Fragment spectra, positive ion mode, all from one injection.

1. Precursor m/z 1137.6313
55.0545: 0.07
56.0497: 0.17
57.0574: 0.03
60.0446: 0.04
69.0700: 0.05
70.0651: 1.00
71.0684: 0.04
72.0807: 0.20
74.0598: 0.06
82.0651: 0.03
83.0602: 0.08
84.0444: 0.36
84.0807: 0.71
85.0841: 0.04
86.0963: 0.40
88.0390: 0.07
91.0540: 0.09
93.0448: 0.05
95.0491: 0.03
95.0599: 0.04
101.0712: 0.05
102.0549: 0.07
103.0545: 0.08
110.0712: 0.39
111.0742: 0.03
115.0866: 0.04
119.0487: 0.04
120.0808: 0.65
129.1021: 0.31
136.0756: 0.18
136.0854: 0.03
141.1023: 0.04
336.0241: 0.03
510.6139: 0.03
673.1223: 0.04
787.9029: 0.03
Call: By mass alone: 136.0756 C8H10NO+, 129.1021 C6H13N2O+, 120.0808 C8H10N+, 110.0712 C5H8N3+, 103.0545 C8H7+, 102.0549 C4H8NO2+, 101.0712 C4H9N2O+, 93.0448 C5H5N2+, 91.0540 C7H7+, 88.0390 C3H6NO2+, 86.0963 C5H12N+, 84.0807 C5H10N+, 84.0444 C4H6NO+, 83.0602 C4H7N2+, 74.0598 C3H8NO+, 72.0807 C4H10N+, 70.0651 C4H8N+, 56.0497 C3H6N+, 55.0545 C4H7+. Often a marker: 136.0756 (tyrosine immonium), 120.0808 (phenylalanine immonium), 110.0712 (histidine immonium); isomers are possible. No confident formula. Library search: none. Retention 4.8 min.

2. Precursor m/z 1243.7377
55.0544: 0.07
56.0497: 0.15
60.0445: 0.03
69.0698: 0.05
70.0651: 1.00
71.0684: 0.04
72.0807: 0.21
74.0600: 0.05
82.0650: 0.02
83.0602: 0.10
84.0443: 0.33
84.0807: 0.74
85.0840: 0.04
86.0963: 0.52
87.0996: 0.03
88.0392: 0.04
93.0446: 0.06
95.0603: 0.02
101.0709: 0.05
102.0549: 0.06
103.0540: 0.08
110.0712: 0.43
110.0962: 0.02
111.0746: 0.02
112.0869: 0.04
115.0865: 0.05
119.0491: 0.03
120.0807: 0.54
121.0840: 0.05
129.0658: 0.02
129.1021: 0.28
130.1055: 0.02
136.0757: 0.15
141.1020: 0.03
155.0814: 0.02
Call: By mass alone: 136.0757 C8H10NO+, 129.1021 C6H13N2O+, 120.0807 C8H10N+, 115.0865 C5H11N2O+, 110.0712 C5H8N3+, 103.0540 C8H7+, 102.0549 C4H8NO2+, 101.0709 C4H9N2O+, 93.0446 C5H5N2+, 86.0963 C5H12N+, 84.0807 C5H10N+, 84.0443 C4H6NO+, 83.0602 C4H7N2+, 72.0807 C4H10N+, 70.0651 C4H8N+, 56.0497 C3H6N+, 55.0544 C4H7+. Often a marker: 136.0757 (tyrosine immonium), 120.0807 (phenylalanine immonium), 110.0712 (histidine immonium); isomers are possible. No confident formula. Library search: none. Retention 4.8 min.

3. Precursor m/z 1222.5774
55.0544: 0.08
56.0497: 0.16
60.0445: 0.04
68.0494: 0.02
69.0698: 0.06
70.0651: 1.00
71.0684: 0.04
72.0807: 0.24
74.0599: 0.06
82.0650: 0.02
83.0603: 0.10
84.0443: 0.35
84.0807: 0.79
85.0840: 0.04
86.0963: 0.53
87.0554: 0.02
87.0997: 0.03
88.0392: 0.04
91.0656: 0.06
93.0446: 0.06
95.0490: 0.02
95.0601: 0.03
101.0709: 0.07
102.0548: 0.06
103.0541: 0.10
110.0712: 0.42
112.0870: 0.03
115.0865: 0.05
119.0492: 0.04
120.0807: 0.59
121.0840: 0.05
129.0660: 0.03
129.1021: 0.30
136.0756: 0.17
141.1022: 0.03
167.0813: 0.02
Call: By mass alone: 136.0756 C8H10NO+, 129.1021 C6H13N2O+, 120.0807 C8H10N+, 115.0865 C5H11N2O+, 110.0712 C5H8N3+, 103.0541 C8H7+, 102.0548 C4H8NO2+, 101.0709 C4H9N2O+, 93.0446 C5H5N2+, 86.0963 C5H12N+, 84.0807 C5H10N+, 84.0443 C4H6NO+, 83.0603 C4H7N2+, 74.0599 C3H8NO+, 72.0807 C4H10N+, 70.0651 C4H8N+, 69.0698 C5H9+, 56.0497 C3H6N+, 55.0544 C4H7+. Often a marker: 136.0756 (tyrosine immonium), 120.0807 (phenylalanine immonium), 110.0712 (histidine immonium); isomers are possible. No confident formula. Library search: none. Retention 4.8 min.

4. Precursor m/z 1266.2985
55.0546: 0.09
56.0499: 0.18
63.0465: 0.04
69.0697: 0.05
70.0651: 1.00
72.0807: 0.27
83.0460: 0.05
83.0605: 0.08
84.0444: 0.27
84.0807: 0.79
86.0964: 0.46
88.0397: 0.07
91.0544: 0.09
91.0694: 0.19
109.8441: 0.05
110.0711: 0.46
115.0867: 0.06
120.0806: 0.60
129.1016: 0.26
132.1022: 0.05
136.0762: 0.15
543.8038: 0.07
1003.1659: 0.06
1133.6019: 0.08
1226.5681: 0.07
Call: By mass alone: 132.1022 C6H14NO2+, 120.0806 C8H10N+, 115.0867 C5H11N2O+, 110.0711 C5H8N3+, 91.0544 C7H7+, 88.0397 C3H6NO2+, 86.0964 C5H12N+, 84.0807 C5H10N+, 84.0444 C4H6NO+, 83.0605 C4H7N2+, 72.0807 C4H10N+, 70.0651 C4H8N+, 69.0697 C5H9+, 56.0499 C3H6N+, 55.0546 C4H7+. Often a marker: 120.0806 (phenylalanine immonium), 110.0711 (histidine immonium), 86.0964 (leucine or isoleucine immonium); isomers are possible. No confident formula. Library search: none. Retention 4.8 min.

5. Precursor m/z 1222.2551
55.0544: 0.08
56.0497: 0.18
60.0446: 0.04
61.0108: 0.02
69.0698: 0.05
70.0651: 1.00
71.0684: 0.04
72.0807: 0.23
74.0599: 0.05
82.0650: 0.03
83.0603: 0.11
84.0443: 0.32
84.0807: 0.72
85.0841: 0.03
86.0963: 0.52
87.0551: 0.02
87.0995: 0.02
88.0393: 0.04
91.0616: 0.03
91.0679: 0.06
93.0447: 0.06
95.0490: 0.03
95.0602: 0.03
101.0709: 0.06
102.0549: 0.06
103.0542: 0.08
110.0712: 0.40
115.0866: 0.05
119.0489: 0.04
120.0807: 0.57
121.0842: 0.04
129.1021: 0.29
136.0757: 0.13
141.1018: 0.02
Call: By mass alone: 136.0757 C8H10NO+, 129.1021 C6H13N2O+, 120.0807 C8H10N+, 110.0712 C5H8N3+, 103.0542 C8H7+, 102.0549 C4H8NO2+, 101.0709 C4H9N2O+, 93.0447 C5H5N2+, 86.0963 C5H12N+, 84.0807 C5H10N+, 84.0443 C4H6NO+, 83.0603 C4H7N2+, 72.0807 C4H10N+, 70.0651 C4H8N+, 56.0497 C3H6N+, 55.0544 C4H7+. Often a marker: 120.0807 (phenylalanine immonium), 110.0712 (histidine immonium), 86.0963 (leucine or isoleucine immonium); isomers are possible. No confident formula. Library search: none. Retention 4.9 min.

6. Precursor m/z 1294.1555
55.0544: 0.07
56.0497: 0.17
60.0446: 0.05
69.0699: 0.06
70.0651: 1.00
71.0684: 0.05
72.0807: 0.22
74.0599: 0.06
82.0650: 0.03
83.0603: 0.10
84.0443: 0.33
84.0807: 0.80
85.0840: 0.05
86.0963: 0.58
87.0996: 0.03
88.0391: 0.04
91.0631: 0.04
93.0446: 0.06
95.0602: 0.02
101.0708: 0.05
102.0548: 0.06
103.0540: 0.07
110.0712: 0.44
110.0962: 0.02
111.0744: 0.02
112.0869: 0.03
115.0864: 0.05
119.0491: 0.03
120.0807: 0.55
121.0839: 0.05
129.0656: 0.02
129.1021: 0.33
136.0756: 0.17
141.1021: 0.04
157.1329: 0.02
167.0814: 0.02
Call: By mass alone: 136.0756 C8H10NO+, 129.1021 C6H13N2O+, 120.0807 C8H10N+, 115.0864 C5H11N2O+, 110.0712 C5H8N3+, 103.0540 C8H7+, 102.0548 C4H8NO2+, 101.0708 C4H9N2O+, 93.0446 C5H5N2+, 86.0963 C5H12N+, 84.0807 C5H10N+, 84.0443 C4H6NO+, 83.0603 C4H7N2+, 74.0599 C3H8NO+, 72.0807 C4H10N+, 70.0651 C4H8N+, 69.0699 C5H9+, 56.0497 C3H6N+, 55.0544 C4H7+. Often a marker: 136.0756 (tyrosine immonium), 120.0807 (phenylalanine immonium), 110.0712 (histidine immonium); isomers are possible. No confident formula. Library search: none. Retention 4.9 min.

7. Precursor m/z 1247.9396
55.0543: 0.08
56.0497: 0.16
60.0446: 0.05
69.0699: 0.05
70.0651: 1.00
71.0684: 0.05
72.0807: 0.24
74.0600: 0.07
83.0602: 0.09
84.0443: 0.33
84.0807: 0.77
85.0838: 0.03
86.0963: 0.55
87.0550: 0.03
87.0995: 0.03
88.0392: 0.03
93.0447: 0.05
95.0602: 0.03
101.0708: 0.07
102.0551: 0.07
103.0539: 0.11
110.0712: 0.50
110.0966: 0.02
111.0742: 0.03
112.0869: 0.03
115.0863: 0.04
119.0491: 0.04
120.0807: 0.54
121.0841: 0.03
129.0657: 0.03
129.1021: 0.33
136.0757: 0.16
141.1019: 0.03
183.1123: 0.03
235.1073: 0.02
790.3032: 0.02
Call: By mass alone: 136.0757 C8H10NO+, 129.1021 C6H13N2O+, 120.0807 C8H10N+, 110.0712 C5H8N3+, 103.0539 C8H7+, 102.0551 C4H8NO2+, 101.0708 C4H9N2O+, 86.0963 C5H12N+, 84.0807 C5H10N+, 84.0443 C4H6NO+, 83.0602 C4H7N2+, 74.0600 C3H8NO+, 72.0807 C4H10N+, 70.0651 C4H8N+, 56.0497 C3H6N+, 55.0543 C4H7+. Often a marker: 136.0757 (tyrosine immonium), 120.0807 (phenylalanine immonium), 110.0712 (histidine immonium); isomers are possible. No confident formula. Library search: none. Retention 4.8 min.

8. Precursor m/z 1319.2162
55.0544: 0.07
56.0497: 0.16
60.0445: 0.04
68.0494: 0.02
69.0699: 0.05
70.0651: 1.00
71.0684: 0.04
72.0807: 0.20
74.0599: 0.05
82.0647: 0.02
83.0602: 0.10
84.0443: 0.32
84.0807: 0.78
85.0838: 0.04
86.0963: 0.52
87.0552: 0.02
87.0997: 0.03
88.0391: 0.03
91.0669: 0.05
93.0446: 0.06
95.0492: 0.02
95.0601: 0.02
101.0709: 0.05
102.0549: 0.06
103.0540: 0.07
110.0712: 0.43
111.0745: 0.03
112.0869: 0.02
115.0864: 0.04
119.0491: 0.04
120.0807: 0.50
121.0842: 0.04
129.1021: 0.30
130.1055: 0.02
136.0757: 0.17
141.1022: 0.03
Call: By mass alone: 136.0757 C8H10NO+, 129.1021 C6H13N2O+, 120.0807 C8H10N+, 110.0712 C5H8N3+, 103.0540 C8H7+, 102.0549 C4H8NO2+, 101.0709 C4H9N2O+, 93.0446 C5H5N2+, 86.0963 C5H12N+, 84.0807 C5H10N+, 84.0443 C4H6NO+, 83.0602 C4H7N2+, 72.0807 C4H10N+, 70.0651 C4H8N+, 69.0699 C5H9+, 56.0497 C3H6N+, 55.0544 C4H7+. Often a marker: 136.0757 (tyrosine immonium), 120.0807 (phenylalanine immonium), 110.0712 (histidine immonium); isomers are possible. No confident formula. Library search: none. Retention 4.8 min.

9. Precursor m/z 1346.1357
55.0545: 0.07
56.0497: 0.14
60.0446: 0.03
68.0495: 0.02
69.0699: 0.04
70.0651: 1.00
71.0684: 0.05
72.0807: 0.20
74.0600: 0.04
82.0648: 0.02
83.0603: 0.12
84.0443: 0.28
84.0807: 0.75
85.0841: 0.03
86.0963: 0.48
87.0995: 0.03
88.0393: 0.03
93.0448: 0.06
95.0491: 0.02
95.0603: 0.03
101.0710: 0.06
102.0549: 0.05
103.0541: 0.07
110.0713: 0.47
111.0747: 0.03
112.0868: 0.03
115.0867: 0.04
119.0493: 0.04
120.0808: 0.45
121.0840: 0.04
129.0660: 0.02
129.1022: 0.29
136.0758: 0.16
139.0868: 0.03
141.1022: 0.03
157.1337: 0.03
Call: By mass alone: 136.0758 C8H10NO+, 129.1022 C6H13N2O+, 120.0808 C8H10N+, 110.0713 C5H8N3+, 103.0541 C8H7+, 102.0549 C4H8NO2+, 101.0710 C4H9N2O+, 93.0448 C5H5N2+, 86.0963 C5H12N+, 84.0807 C5H10N+, 84.0443 C4H6NO+, 83.0603 C4H7N2+, 72.0807 C4H10N+, 70.0651 C4H8N+, 56.0497 C3H6N+, 55.0545 C4H7+. Often a marker: 136.0758 (tyrosine immonium), 120.0808 (phenylalanine immonium), 110.0713 (histidine immonium); isomers are possible. No confident formula. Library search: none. Retention 4.7 min.

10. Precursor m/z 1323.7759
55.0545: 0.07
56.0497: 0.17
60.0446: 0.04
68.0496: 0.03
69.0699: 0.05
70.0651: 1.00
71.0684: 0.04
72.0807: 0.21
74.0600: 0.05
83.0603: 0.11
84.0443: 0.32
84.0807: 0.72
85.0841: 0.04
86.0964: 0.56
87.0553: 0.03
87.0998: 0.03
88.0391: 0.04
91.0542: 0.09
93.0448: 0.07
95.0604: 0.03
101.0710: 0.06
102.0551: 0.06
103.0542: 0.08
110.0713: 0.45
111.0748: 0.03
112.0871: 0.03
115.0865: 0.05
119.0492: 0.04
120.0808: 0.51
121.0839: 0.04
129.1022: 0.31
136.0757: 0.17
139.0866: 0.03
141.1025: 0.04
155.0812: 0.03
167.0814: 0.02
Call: By mass alone: 136.0757 C8H10NO+, 129.1022 C6H13N2O+, 120.0808 C8H10N+, 110.0713 C5H8N3+, 103.0542 C8H7+, 102.0551 C4H8NO2+, 101.0710 C4H9N2O+, 93.0448 C5H5N2+, 91.0542 C7H7+, 86.0964 C5H12N+, 84.0807 C5H10N+, 84.0443 C4H6NO+, 83.0603 C4H7N2+, 74.0600 C3H8NO+, 72.0807 C4H10N+, 70.0651 C4H8N+, 69.0699 C5H9+, 56.0497 C3H6N+, 55.0545 C4H7+. Often a marker: 136.0757 (tyrosine immonium), 120.0808 (phenylalanine immonium), 110.0713 (histidine immonium); isomers are possible. No confident formula. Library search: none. Retention 4.7 min.

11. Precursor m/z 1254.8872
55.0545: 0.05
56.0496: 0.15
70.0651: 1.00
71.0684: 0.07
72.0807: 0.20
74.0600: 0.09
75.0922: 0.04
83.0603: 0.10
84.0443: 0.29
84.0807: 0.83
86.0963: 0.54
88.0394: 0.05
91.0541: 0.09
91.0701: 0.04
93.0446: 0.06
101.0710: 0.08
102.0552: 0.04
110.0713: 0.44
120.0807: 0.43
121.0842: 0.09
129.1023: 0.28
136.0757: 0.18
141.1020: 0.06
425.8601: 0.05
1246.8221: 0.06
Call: By mass alone: 141.1020 C7H13N2O+, 136.0757 C8H10NO+, 129.1023 C6H13N2O+, 120.0807 C8H10N+, 110.0713 C5H8N3+, 101.0710 C4H9N2O+, 93.0446 C5H5N2+, 91.0541 C7H7+, 86.0963 C5H12N+, 84.0807 C5H10N+, 84.0443 C4H6NO+, 83.0603 C4H7N2+, 74.0600 C3H8NO+, 72.0807 C4H10N+, 70.0651 C4H8N+, 56.0496 C3H6N+, 55.0545 C4H7+. Often a marker: 136.0757 (tyrosine immonium), 120.0807 (phenylalanine immonium), 110.0713 (histidine immonium); isomers are possible. No confident formula. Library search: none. Retention 4.7 min.

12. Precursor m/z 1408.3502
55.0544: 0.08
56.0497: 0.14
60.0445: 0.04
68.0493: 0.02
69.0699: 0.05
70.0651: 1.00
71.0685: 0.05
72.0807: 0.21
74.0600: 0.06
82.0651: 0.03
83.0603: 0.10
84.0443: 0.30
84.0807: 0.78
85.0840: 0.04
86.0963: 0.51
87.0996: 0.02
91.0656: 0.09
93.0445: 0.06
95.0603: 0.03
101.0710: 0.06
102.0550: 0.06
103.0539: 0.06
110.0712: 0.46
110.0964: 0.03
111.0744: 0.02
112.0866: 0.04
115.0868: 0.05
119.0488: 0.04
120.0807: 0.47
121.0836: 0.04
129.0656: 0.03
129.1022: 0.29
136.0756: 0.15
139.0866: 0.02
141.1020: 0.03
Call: By mass alone: 136.0756 C8H10NO+, 129.1022 C6H13N2O+, 120.0807 C8H10N+, 110.0712 C5H8N3+, 103.0539 C8H7+, 102.0550 C4H8NO2+, 101.0710 C4H9N2O+, 93.0445 C5H5N2+, 86.0963 C5H12N+, 84.0807 C5H10N+, 84.0443 C4H6NO+, 83.0603 C4H7N2+, 74.0600 C3H8NO+, 72.0807 C4H10N+, 70.0651 C4H8N+, 69.0699 C5H9+, 56.0497 C3H6N+, 55.0544 C4H7+. Often a marker: 136.0756 (tyrosine immonium), 120.0807 (phenylalanine immonium), 110.0712 (histidine immonium); isomers are possible. No confident formula. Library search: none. Retention 4.9 min.

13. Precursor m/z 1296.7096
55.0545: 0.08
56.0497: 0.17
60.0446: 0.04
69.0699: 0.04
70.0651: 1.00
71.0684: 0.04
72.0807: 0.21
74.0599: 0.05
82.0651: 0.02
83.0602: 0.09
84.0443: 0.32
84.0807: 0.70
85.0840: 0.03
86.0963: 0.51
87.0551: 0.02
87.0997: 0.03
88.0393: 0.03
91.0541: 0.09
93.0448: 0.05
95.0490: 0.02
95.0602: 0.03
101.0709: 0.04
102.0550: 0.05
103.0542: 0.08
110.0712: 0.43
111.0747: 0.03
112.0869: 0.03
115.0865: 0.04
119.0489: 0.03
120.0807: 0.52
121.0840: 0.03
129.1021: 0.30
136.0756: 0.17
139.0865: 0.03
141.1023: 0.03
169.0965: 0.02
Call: By mass alone: 136.0756 C8H10NO+, 129.1021 C6H13N2O+, 120.0807 C8H10N+, 110.0712 C5H8N3+, 103.0542 C8H7+, 102.0550 C4H8NO2+, 93.0448 C5H5N2+, 91.0541 C7H7+, 86.0963 C5H12N+, 84.0807 C5H10N+, 84.0443 C4H6NO+, 83.0602 C4H7N2+, 72.0807 C4H10N+, 70.0651 C4H8N+, 56.0497 C3H6N+, 55.0545 C4H7+. Often a marker: 136.0756 (tyrosine immonium), 120.0807 (phenylalanine immonium), 110.0712 (histidine immonium); isomers are possible. No confident formula. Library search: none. Retention 4.8 min.

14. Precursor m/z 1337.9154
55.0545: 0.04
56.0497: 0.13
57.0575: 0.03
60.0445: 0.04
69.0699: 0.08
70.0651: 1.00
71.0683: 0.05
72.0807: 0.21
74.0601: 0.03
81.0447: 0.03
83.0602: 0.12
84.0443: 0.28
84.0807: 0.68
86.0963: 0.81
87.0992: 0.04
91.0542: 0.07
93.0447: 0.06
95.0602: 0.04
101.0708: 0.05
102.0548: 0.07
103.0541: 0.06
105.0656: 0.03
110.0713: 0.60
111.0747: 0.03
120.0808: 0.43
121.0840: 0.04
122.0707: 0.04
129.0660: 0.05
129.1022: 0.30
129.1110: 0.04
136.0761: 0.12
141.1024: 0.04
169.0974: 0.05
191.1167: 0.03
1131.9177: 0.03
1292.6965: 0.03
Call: By mass alone: 136.0761 C8H10NO+, 129.1022 C6H13N2O+, 120.0808 C8H10N+, 110.0713 C5H8N3+, 103.0541 C8H7+, 102.0548 C4H8NO2+, 101.0708 C4H9N2O+, 93.0447 C5H5N2+, 91.0542 C7H7+, 86.0963 C5H12N+, 84.0807 C5H10N+, 84.0443 C4H6NO+, 83.0602 C4H7N2+, 72.0807 C4H10N+, 70.0651 C4H8N+, 69.0699 C5H9+, 56.0497 C3H6N+. Often a marker: 120.0808 (phenylalanine immonium), 110.0713 (histidine immonium), 86.0963 (leucine or isoleucine immonium); isomers are possible. No confident formula. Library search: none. Retention 4.7 min.

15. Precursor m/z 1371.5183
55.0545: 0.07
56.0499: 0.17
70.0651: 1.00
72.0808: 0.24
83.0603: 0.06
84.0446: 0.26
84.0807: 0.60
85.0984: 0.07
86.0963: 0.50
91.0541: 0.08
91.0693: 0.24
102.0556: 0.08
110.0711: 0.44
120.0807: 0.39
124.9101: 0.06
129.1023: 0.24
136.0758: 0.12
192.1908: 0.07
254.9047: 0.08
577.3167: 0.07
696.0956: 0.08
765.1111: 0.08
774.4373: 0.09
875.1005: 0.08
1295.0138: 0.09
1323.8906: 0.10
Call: By mass alone: 136.0758 C8H10NO+, 129.1023 C6H13N2O+, 120.0807 C8H10N+, 110.0711 C5H8N3+, 91.0541 C7H7+, 86.0963 C5H12N+, 84.0807 C5H10N+, 84.0446 C4H6NO+, 83.0603 C4H7N2+, 72.0808 C4H10N+, 70.0651 C4H8N+, 56.0499 C3H6N+, 55.0545 C4H7+. Often a marker: 120.0807 (phenylalanine immonium), 110.0711 (histidine immonium), 86.0963 (leucine or isoleucine immonium); isomers are possible. No confident formula. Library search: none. Retention 4.8 min.

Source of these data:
Source: Mus musculus
Instrument: Q Exactive
Study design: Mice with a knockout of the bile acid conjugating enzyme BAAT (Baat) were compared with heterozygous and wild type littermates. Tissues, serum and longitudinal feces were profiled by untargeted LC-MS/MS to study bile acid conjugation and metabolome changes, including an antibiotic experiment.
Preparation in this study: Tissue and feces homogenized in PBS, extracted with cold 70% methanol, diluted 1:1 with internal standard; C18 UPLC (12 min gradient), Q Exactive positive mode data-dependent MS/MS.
Material: blood serum
Extract: 70% methanol
Genotype: wild type
Project: BAAT knockout mouse metabolome
